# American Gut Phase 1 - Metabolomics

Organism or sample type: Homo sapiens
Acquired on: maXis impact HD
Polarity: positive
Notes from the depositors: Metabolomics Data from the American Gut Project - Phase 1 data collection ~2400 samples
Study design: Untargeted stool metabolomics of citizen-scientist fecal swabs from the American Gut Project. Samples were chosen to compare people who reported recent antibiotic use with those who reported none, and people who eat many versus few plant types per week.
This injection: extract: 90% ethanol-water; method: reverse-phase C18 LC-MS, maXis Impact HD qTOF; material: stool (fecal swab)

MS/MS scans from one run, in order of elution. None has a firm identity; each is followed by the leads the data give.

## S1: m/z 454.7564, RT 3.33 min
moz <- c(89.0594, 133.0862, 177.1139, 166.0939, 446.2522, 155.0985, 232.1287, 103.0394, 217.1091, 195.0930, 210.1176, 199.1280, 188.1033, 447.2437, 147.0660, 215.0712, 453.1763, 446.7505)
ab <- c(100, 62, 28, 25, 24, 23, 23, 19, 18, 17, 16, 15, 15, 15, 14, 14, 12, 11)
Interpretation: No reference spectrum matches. No confident formula. Fragments with one fitting formula: 103.0394 C4H7O3+, 89.0594 C4H9O2+.

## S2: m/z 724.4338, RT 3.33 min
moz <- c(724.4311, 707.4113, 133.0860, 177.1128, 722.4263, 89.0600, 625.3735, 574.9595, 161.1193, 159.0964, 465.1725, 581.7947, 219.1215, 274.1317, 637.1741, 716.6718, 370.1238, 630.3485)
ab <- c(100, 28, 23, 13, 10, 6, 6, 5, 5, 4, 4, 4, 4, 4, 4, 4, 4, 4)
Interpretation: Best ion formula, uncertain: C31H66NO17+. This scan alone may not settle the call.

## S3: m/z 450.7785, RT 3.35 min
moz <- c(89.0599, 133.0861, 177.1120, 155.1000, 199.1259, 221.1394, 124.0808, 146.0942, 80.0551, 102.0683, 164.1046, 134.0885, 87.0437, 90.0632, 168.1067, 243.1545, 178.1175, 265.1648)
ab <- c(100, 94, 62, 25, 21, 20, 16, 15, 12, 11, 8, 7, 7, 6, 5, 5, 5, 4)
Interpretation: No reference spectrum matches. No confident formula. Fragments with one fitting formula: 89.0599 C4H9O2+, 87.0437 C4H7O2+.
